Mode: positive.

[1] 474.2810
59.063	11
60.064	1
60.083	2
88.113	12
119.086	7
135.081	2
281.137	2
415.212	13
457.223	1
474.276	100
By mass alone: 135.081 C9H11O+, 119.086 C9H11+, 88.113 C5H14N+. Observed at 0.6 min.

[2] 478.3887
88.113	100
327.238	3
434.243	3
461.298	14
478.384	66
Candidate ion formulas, none certain: C29H52NO4+ 0.58. By mass alone: 88.113 C5H14N+. Observed at 0.9 min.

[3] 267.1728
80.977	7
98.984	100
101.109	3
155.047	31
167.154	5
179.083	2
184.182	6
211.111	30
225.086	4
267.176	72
Candidate ion formulas, none certain: C12H28O4P+ 0.30. Losses from the precursor: C4H8 to 211.111. Observed at 1.1 min.

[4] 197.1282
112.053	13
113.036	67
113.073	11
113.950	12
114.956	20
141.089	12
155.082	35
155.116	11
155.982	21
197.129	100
Ion formula probably C10H17N2O2+. This ion alone may not settle the call. Observed at 0.9 min.

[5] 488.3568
89.059	3
121.065	2	C8H9O+
133.086	5
165.089	3
209.117	4	C12H17O3+
233.189	4	C16H25O+
277.215	9
359.208	20	C18H31O7+
471.329	45	C26H47O7+
488.359	100	precursor
[M+NH4]+ of C26H46O7; a weak lead is CC(C)(C)CC(C)(C)c1ccc(OCCOCCOCCOCCOCCOCCO)cc1 or something close to it. Likely class: Benzene and substituted derivatives. Observed at 1.2 min.
Possible structures for C26H46O7 [M+NH4]+ (probability): 46% CC(C)(C)CC(C)(C)c1ccc(OCCOCCOCCOCCOCCOCCO)cc1; 54% other

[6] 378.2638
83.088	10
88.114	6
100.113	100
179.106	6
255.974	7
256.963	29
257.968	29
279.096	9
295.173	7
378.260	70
Candidate ion formulas, none certain: C22H36NO4+ 0.12. By mass alone: 100.113 C6H14N+. Observed at 1.1 min.

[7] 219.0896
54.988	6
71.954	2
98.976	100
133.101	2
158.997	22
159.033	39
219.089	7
Reads as metal adduct ion. Observed at 0.9 min.

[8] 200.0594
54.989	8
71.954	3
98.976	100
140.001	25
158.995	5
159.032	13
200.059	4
Reads as calcium adduct ion (CaC7H14NO3+). Observed at 1.0 min.

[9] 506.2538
105.071	20	C8H9+
119.050	5	C8H7O+
249.112	16	C14H17O4+
263.089	2
293.103	3
369.167	15
383.153	5
489.228	100	C30H33O6+
506.249	21	precursor
Ion formula probably C30H36NO6+. Observed at 1.4 min.

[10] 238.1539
84.082	21
88.112	42	C5H14N+
137.037	12
137.069	14
155.082	10	C7H11N2O2+
196.111	23
196.145	28	C10H18N3O+
221.130	10	C12H17N2O2+
221.152	16	C12H19N3O+•
238.156	100	precursor
Ion formula probably C12H20N3O2+. A better scan would help confirm this. Observed at 0.9 min.

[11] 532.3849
121.066	2	C8H9O+
133.085	3
177.110	2
233.188	6
277.218	6	C18H29O2+ (*CCOCCOc1ccc(C(C)(C)CC(C)(C)C)cc1)
321.238	2
359.213	2
403.234	11	C20H35O8+ (*c1ccc(OCCOCCOCCOCCOCCOCCOCCO)cc1)
515.358	35	C28H51O8+
532.381	100	precursor
[M+NH4]+ of C28H50O8, probably CC(C)(C)CC(C)(C)c1ccc(OCCOCCOCCOCCOCCOCCOCCO)cc1. Likely class: Benzene and substituted derivatives. Observed at 1.1 min.
Possible structures for C28H50O8 [M+NH4]+ (probability): 75% CC(C)(C)CC(C)(C)c1ccc(OCCOCCOCCOCCOCCOCCOCCO)cc1; 4% CCCCCC(C)(C)c1ccc(OCCOCCOCCOCCOCCOCCOCCO)cc1; 21% other

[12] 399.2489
57.072	2
88.114	3
101.096	2	C6H13O+
143.010	1	C2H8O5P+
199.074	13	C6H16O5P+
256.963	7
299.161	23	C12H28O6P+
338.967	21
381.300	2
399.251	100	precursor
Tentatively Tri(butoxyethyl)phosphate, CCCCOCCOP(=O)(OCCOCCCC)OCCOCCCC (C18H39O7P, [M+H]+). Observed at 0.8 min.
Possible structures for C18H39O7P [M+H]+ (probability): 54% Tri(butoxyethyl)phosphate, CCCCOCCOP(=O)(OCCOCCCC)OCCOCCCC; 46% other

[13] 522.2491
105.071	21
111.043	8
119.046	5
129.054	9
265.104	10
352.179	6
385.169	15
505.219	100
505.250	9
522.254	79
Candidate ion formulas, none certain: C22H40N3O9S+ 0.19. By mass alone: 105.071 C8H9+. Observed at 1.1 min.

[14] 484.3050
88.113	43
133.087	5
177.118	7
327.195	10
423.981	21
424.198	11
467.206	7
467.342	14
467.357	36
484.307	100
By mass alone: 133.087 C6H13O3+, 88.113 C5H14N+. Observed at 0.9 min.

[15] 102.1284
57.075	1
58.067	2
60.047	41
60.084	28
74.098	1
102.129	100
Ion formula probably C6H16N+. Observed at 1.1 min.

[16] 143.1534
59.063	11
84.082	6	C5H10N+
101.108	11	C5H13N2+
102.092	1
143.154	100	precursor
C8H19N2+; most likely C8H18N2 as [M+H]+. No structure assigned. Likely class: Organonitrogen compounds. Observed at 1.0 min.
Possible structures for C8H18N2 [M+H]+ (probability): 6% N,N'-di(propan-2-yl)ethene-1,2-diamine, CC(C)NC=CNC(C)C; 6% N,N'-di(propan-2-yl)ethanimidamide, CC(=NC(C)C)NC(C)C; 88% other

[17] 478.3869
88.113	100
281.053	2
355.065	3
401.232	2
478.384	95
Candidate ion formulas, none certain: C29H52NO4+ 0.30. By mass alone: 88.113 C5H14N+. Observed at 1.4 min.

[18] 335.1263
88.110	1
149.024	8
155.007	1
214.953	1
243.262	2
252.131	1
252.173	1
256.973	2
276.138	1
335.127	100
Ion formula probably C19H20NaO4+. This ion alone may not settle the call. Observed at 0.8 min.

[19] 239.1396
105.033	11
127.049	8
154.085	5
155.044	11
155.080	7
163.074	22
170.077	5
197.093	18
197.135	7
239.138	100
Losses from the precursor: C3H6 to 197.093. Observed at 0.9 min.

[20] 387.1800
93.071	3
105.071	98	C8H9+
119.050	3
121.065	22	C8H9O+
129.056	3
147.065	3
267.125	9
281.106	5
369.168	3
387.183	100	precursor
C22H27O6+; most likely C22H26O6 as [M+H]+. No structure assigned. Observed at 0.6 min.
Possible structures for C22H26O6 [M+H]+ (probability): 51% Cc1ccc(C2OC3COC(c4ccc(C)cc4)OC3C(C(O)CO)O2)cc1; 5% Cc1ccc(C2OCC(C3OC(c4ccc(C)cc4)OC3C(O)CO)O2)cc1; 4% Cc1ccc(C2OCC(C(O)C(O)C3COC(c4ccc(C)cc4)O3)O2)cc1; 40% other

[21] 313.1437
65.042	2
91.055	78	C7H7+
121.027	2
149.023	100	C8H5O3+
205.085	28	C12H13O3+
239.072	3
313.144	43	precursor
Likely Benzyl butyl phthalate, CCCCOC(=O)c1ccccc1C(=O)OCc1ccccc1 or a close isomer (C19H20O4, [M+H]+). Likely class: Benzene and substituted derivatives. Observed at 1.0 min.
Possible structures for C19H20O4 [M+H]+ (probability): 45% Benzyl butyl phthalate, CCCCOC(=O)c1ccccc1C(=O)OCc1ccccc1; 55% other

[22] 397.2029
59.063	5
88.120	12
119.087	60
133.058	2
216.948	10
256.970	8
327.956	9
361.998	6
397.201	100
Ion formula probably C24H29O5+. A better scan would help confirm this. Observed at 0.6 min.

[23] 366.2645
88.113	100	C5H14N+
279.093	13
366.263	28	precursor
Ion formula probably C21H36NO4+. A better scan would help confirm this. Observed at 1.1 min.

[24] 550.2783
119.049	3
119.086	33	C9H11+
265.105	8
399.179	6	C23H27O6+
533.254	100	C32H37O7+
550.280	39	precursor
Ion formula probably C32H40NO7+. Observed at 1.3 min.

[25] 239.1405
84.081	5	C5H10N+
105.035	12	C7H5O+
110.023	4	C5H4NO2+
127.050	9	C5H7N2O2+
155.045	8	C6H7N2O3+
163.075	23	C10H11O2+
170.082	4	C8H12NO3+
197.093	16	C9H13N2O3+
197.136	6
239.141	100	precursor
Ion formula probably C12H19N2O3+. A better scan would help confirm this. Observed at 1.4 min.

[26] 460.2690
107.086	1
119.086	30	C9H11+
135.080	9	C9H11O+
147.065	1
281.139	6	C15H21O5+
397.203	1
415.211	55	C24H31O6+
443.207	3
460.270	100	precursor
Ion formula probably C26H38NO6+. Observed at 0.7 min.

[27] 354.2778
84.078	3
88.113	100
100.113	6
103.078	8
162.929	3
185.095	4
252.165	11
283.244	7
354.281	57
Candidate ion formulas, none certain: C24H36NO+ 0.68. The first would be C24H35NO as [M+H]+. Under C24H36NO+: assigned ions: 283.244 C21H31+, 185.095 C13H13O+, 100.113 C6H14N+, 88.113 C5H14N+. Observed at 1.1 min.

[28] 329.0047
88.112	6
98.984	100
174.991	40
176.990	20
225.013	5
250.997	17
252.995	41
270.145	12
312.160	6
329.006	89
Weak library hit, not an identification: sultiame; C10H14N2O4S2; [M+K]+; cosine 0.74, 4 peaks. By mass alone: 88.112 C5H14N+. Observed at 1.0 min.

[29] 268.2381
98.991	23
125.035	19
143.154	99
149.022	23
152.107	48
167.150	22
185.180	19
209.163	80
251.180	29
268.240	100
By mass alone: 143.154 C8H19N2+. Observed at 1.1 min.

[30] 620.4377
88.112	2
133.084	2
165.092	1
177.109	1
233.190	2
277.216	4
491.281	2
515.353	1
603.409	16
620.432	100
Losses from the precursor: NH3 to 603.409. By mass alone: 88.112 C5H14N+. Observed at 1.1 min.

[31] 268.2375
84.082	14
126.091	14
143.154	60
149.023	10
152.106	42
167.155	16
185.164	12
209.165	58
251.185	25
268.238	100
Candidate ion formulas, none certain: C15H30N3O+ 0.38. Losses from the precursor: C3H9N to 209.165. By mass alone: 167.155 C10H19N2+, 143.154 C8H19N2+. Observed at 1.4 min.

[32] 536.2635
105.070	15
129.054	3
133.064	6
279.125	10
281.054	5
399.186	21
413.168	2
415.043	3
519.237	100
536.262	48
Losses from the precursor: NH3 to 519.237. By mass alone: 105.070 C8H9+. Observed at 1.1 min.

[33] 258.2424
88.113	16	C5H14N+
98.976	9
157.017	9
174.130	5
212.238	9	C14H30N+
230.248	38	C14H32NO+
240.231	24	C15H30NO+
241.183	4
241.214	6
258.242	100	precursor
C15H32NO2+; most likely C15H31NO2 as [M+H]+. No structure assigned. A better scan would help confirm this. Observed at 1.3 min.

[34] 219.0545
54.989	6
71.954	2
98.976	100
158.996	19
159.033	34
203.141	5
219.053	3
Reads as metal adduct ion. Observed at 1.2 min.

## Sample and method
Material: lipid standards
Run type: standard
Method: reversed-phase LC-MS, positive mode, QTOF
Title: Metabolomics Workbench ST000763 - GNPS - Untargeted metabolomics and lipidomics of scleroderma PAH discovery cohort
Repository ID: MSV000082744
